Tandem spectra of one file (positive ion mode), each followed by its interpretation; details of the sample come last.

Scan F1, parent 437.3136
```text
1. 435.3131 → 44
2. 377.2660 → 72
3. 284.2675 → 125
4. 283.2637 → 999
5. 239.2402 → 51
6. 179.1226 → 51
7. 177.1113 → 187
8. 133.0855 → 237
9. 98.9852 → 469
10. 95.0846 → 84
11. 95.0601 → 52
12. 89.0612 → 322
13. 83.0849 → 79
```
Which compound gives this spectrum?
Ion formula probably C28H41N2O2+. A better scan would help confirm this. tR 7.4 min.

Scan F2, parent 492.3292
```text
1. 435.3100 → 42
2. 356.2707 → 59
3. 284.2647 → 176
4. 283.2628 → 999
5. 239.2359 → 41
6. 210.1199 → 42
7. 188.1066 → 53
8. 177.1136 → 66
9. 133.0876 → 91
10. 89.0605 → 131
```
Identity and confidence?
Ion formula probably C28H46NO6+. A better scan would help confirm this. Estimated probability 0.81. tR 7.4 min.
Peak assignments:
435.3100: C26H43O5+
283.2628: C18H35O2+
239.2359: C16H31O+
188.1066: C12H14NO+

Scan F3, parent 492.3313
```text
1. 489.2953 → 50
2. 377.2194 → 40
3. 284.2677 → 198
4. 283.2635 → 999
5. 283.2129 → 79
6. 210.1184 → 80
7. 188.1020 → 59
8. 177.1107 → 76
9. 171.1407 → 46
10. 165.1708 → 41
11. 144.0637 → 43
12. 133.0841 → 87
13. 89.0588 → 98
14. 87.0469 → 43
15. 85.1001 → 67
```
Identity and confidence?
Ion formula probably C28H46NO6+. A better scan would help confirm this. Estimated probability 0.85. tR 7.4 min.
Peak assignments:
283.2635: C18H35O2+
85.1001: C6H13+

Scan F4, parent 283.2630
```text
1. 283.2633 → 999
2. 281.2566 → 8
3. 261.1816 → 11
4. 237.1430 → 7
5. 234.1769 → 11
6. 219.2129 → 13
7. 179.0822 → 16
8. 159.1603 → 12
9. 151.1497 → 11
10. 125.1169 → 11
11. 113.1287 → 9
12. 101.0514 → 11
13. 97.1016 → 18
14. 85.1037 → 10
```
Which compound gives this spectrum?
Ion formula probably C18H35O2+. tR 7.5 min.

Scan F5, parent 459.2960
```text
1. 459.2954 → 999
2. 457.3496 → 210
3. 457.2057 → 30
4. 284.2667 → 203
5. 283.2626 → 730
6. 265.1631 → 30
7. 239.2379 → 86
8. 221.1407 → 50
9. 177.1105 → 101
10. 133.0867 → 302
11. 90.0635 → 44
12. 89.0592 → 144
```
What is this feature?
Ion formula probably C28H40N2NaO2+. This ion alone may not settle the call. Estimated probability 0.76. tR 7.4 min.
Peak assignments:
459.2954: C28H40N2NaO2+ (precursor)
283.2626: C18H35O2+
239.2379: C16H31O+

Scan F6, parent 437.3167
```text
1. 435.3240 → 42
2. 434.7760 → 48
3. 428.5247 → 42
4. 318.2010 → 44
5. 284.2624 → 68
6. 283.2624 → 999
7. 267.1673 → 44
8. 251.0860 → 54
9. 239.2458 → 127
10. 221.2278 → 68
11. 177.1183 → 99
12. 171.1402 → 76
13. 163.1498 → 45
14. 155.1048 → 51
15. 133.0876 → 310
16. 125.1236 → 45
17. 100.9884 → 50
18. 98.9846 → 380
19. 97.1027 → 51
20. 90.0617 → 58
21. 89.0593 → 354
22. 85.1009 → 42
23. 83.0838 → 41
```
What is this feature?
Ion formula probably C28H41N2O2+. A better scan would help confirm this. Estimated probability 0.83. tR 7.4 min.
Peak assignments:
283.2624: C18H35O2+
85.1009: C6H13+

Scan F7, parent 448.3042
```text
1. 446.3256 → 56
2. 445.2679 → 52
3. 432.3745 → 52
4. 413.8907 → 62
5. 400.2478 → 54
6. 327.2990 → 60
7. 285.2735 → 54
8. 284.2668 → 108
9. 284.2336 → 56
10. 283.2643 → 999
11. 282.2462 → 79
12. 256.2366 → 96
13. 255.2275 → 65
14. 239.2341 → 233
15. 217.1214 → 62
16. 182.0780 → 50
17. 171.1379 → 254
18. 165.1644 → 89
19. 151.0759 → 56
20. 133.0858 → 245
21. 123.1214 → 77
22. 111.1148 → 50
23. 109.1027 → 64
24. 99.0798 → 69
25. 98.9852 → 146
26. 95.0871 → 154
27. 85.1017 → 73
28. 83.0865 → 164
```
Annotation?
Ion formula probably C26H42NO5+. A better scan would help confirm this. Estimated probability 0.81. tR 7.4 min.
Peak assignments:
400.2478: C24H34NO4+
283.2643: C18H35O2+
217.1214: C14H17O2+
171.1379: C10H19O2+
165.1644: C12H21+
151.0759: C9H11O2+
99.0798: C6H11O+
85.1017: C6H13+

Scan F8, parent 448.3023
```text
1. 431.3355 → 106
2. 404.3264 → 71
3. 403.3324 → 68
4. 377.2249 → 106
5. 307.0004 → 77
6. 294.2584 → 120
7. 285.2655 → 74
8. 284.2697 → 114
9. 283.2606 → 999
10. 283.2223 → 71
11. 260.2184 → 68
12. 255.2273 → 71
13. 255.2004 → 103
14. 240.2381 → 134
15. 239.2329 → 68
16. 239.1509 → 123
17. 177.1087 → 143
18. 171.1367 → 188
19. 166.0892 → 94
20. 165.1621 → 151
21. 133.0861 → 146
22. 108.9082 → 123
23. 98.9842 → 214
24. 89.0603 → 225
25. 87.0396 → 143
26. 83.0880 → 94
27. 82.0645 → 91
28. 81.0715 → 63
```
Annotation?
Ion formula probably C26H42NO5+. A better scan would help confirm this. tR 7.4 min.

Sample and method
Sample origin: Homo sapiens
Acquired on: maXis impact HD
Method: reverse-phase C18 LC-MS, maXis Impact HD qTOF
Material: stool (fecal swab)
Extract: 90% ethanol-water
Dataset: American Gut Phase 1 - Metabolomics
